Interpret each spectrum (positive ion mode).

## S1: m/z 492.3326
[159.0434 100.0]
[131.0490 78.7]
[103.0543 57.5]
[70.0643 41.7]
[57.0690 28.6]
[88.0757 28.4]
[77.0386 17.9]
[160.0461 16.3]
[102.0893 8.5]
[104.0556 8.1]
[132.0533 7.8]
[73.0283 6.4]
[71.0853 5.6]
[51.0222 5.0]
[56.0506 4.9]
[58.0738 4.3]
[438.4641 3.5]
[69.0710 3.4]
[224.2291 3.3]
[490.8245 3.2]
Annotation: Small ions: 103.0543 C8H7+, 88.0757 C4H10NO+, 77.0386 C6H5+, 73.0283 C3H5O2+, 71.0853 C5H11+, 70.0643 C4H8N+, 57.0690 C4H9+. Retention 133 s.

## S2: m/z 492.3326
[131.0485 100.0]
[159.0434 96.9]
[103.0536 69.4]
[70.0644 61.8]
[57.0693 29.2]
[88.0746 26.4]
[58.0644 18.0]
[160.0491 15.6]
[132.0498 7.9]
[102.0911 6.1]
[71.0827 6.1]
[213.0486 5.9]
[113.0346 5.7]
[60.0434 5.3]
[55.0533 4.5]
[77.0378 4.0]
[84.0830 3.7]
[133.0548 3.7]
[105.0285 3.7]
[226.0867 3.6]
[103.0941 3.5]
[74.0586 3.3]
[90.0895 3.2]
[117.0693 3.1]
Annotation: Small ions: 88.0746 C4H10NO+, 70.0644 C4H8N+, 60.0434 C2H6NO+, 58.0644 C3H8N+, 57.0693 C4H9+. Retention 134 s.

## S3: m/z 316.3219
[57.0690 100.0] C4H9+
[70.0647 81.6] C4H8N+
[55.0535 29.4] C4H7+
[60.0418 23.0]
[65.0382 19.9] C5H5+
[58.0740 19.0]
[68.0469 18.0]
[55.0409 16.8]
[151.0476 11.3]
[54.0330 10.8] C3H4N+
[233.0437 7.6]
[203.0748 7.5]
Annotation: Tentatively 2-[2-hydroxyethyl(pentadecyl)amino]ethanol, CCCCCCCCCCCCCCCN(CCO)CCO or a related isomer (C19H41NO2, [M+H]+). Confidence 0.54. Retention 135 s.
Candidates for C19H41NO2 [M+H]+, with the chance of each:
- 2-[2-hydroxyethyl(pentadecyl)amino]ethanol, CCCCCCCCCCCCCCCN(CCO)CCO 54%
- not listed 46%

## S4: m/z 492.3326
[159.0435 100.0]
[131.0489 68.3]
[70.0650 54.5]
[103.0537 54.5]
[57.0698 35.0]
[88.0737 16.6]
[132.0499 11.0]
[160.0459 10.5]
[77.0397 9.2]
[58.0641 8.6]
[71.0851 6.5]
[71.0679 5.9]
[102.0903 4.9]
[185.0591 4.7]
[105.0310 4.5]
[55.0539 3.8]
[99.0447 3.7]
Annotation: Small ions: 71.0851 C5H11+, 70.0650 C4H8N+, 58.0641 C3H8N+, 57.0698 C4H9+. Retention 135 s.

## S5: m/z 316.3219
[70.0652 100.0] C4H8N+
[57.0694 42.8] C4H9+
[60.0436 12.9] C2H6NO+
[287.1511 11.4]
[58.0619 11.1]
[58.0713 9.6]
[71.0703 8.2]
[55.0400 7.9]
[53.0384 7.9] C4H5+
[56.0555 7.1]
[107.0495 7.0]
[160.0709 4.8]
[276.9271 4.1]
[88.0747 3.9]
[167.0954 3.8]
[232.1103 3.5]
Annotation: Best ion formula, uncertain: C19H42NO2+. Confidence 0.57. Retention 136 s.

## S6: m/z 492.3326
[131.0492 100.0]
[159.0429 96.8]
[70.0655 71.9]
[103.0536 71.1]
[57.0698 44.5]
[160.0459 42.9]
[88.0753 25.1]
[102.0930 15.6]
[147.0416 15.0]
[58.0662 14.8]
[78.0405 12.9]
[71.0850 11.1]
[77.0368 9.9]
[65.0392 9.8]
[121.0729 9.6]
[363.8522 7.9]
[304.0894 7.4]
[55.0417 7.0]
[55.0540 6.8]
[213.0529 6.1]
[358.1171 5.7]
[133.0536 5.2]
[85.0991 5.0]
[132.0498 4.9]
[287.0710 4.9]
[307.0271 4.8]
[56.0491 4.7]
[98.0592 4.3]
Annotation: Small ions: 88.0753 C4H10NO+, 71.0850 C5H11+, 70.0655 C4H8N+, 65.0392 C5H5+, 58.0662 C3H8N+, 57.0698 C4H9+, 55.0540 C4H7+. Retention 136 s.

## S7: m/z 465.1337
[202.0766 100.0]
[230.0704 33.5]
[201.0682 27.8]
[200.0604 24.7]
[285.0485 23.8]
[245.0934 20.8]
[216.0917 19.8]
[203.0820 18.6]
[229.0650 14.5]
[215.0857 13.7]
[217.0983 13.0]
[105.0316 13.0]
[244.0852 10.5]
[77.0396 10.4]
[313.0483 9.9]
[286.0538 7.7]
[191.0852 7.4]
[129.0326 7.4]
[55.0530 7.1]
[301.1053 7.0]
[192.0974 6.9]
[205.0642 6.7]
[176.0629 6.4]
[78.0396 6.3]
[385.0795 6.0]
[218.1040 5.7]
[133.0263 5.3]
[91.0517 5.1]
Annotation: Small ions: 55.0530 C4H7+. Formula candidates: C17H25N2O13+ (score 0.17, explains 97%). Retention 136 s.

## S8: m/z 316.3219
[70.0654 100.0] C4H8N+
[57.0705 57.2] C4H9+
[58.0666 12.1]
[88.0731 10.8]
[68.0486 8.5] C4H6N+
[55.0557 6.2]
[53.0372 4.1] C4H5+
[54.0314 3.2]
Annotation: Tentatively 2-[2-hydroxyethyl(pentadecyl)amino]ethanol, CCCCCCCCCCCCCCCN(CCO)CCO or a related isomer (C19H41NO2, [M+H]+). Confidence 0.55. Retention 136 s.
Candidates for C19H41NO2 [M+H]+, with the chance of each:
- 2-[2-hydroxyethyl(pentadecyl)amino]ethanol, CCCCCCCCCCCCCCCN(CCO)CCO 55%
- not listed 45%

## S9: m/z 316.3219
[70.0653 100.0] C4H8N+
[57.0698 87.4] C4H9+
[68.0493 12.4] C4H6N+
[88.0741 7.1] C4H10NO+
[235.2298 6.6]
[55.0419 6.5]
[147.8969 5.9]
[58.0737 5.0]
[142.0784 4.7]
[106.0837 4.4]
Annotation: Tentatively 2-[2-hydroxyethyl(pentadecyl)amino]ethanol, CCCCCCCCCCCCCCCN(CCO)CCO or a related isomer (C19H41NO2, [M+H]+). Likely class: Organonitrogen compounds. Confidence 0.56. Retention 137 s.
Candidates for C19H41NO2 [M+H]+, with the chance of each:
- 2-[2-hydroxyethyl(pentadecyl)amino]ethanol, CCCCCCCCCCCCCCCN(CCO)CCO 56%
- not listed 44%

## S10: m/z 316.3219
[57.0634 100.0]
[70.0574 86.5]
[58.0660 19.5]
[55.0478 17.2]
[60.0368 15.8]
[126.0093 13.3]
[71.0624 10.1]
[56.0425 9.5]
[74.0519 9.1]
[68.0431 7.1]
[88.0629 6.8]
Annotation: Best ion formula, uncertain: C19H42NO2+. This scan alone may not settle the call. Much of the strong signal is not assigned to this ion. Retention 139 s.

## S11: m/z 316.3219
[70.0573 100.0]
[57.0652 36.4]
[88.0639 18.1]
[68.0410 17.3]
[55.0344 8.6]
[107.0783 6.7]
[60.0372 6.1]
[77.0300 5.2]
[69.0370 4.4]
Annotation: Best ion formula, uncertain: C19H42NO2+. This scan alone may not settle the call. Much of the strong signal is not assigned to this ion. Retention 139 s.

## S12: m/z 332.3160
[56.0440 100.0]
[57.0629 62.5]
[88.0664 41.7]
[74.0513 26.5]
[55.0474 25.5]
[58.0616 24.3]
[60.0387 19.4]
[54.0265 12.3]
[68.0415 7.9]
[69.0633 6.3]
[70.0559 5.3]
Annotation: The ion is C19H42NO3+. This scan alone may not settle the call. Much of the strong signal is not assigned to this ion. Retention 140 s.

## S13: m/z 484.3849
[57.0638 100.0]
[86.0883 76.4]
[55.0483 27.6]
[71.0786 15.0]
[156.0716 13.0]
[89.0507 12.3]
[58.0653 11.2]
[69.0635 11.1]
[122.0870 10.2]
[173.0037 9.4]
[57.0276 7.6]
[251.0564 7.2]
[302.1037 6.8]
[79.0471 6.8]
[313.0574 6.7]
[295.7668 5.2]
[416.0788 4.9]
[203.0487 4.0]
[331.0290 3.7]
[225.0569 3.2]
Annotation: Best ion formula, uncertain: C24H54NO8+. This scan alone may not settle the call. Much of the strong signal is not assigned to this ion. Retention 140 s.

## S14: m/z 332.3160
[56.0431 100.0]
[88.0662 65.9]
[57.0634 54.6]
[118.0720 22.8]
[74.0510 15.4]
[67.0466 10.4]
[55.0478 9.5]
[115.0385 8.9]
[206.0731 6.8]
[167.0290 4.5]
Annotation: The ion is C19H42NO3+. This scan alone may not settle the call. Much of the strong signal is not assigned to this ion. Retention 140 s.

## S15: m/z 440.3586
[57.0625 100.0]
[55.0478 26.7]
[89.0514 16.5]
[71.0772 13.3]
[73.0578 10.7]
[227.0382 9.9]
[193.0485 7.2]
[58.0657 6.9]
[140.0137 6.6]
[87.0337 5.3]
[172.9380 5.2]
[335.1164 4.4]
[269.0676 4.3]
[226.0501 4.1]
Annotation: Best ion formula, uncertain: C22H50NO7+. This scan alone may not settle the call. Much of the strong signal is not assigned to this ion. Retention 140 s.

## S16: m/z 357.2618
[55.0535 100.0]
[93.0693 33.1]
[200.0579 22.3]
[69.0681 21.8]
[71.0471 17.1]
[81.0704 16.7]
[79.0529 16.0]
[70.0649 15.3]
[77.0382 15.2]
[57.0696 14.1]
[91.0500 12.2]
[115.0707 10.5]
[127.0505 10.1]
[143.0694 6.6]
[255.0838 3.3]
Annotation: Small ions: 81.0704 C6H9+, 70.0649 C4H8N+, 69.0681 C5H9+, 57.0696 C4H9+, 55.0535 C4H7+. Retention 142 s.

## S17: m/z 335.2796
[57.0689 100.0] C4H9+
[93.0693 19.3] C7H9+
[69.0702 17.5] C5H9+
[129.0677 14.6]
[150.0425 12.7]
[115.0539 8.6]
[89.0614 8.6]
[230.0865 5.0]
Annotation: Ion C18H39O5+, likely [M+H]+ of C18H38O5; structure open. This scan alone may not settle the call. Confidence 0.90. Retention 142 s.
Candidates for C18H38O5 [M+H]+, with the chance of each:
- 2-[2-[2-(2-decoxyethoxy)ethoxy]ethoxy]ethanol, CCCCCCCCCCOCCOCCOCCOCCO 38%
- 2-[2-[2-[2-(3-methylnonoxy)ethoxy]ethoxy]ethoxy]ethanol, CCCCCCC(C)CCOCCOCCOCCOCCO 5%
- not listed 57%

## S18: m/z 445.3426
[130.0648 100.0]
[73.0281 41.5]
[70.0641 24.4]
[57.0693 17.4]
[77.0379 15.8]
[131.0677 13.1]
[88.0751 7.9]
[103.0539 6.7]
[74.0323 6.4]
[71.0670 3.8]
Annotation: Small ions: 88.0751 C4H10NO+, 73.0281 C3H5O2+, 70.0641 C4H8N+, 57.0693 C4H9+. Retention 143 s.

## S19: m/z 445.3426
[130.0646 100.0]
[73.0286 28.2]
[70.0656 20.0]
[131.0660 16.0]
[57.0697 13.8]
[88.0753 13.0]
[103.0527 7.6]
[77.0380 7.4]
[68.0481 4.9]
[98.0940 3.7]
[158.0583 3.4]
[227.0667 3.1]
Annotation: Small ions: 88.0753 C4H10NO+, 73.0286 C3H5O2+, 70.0656 C4H8N+, 57.0697 C4H9+. Formula candidates: C27H45N2O3+ (score 0.18, explains 79%). Retention 144 s.

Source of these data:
Sample origin: Antarctic bacteria
MS platform: Agilent QTOF
Medium: YES
Treatment: lipopolysaccharide (LPS)
Dataset: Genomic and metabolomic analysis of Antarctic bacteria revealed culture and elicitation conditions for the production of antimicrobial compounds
Tags: Metabolome, Antarctic, Bacteria
Repository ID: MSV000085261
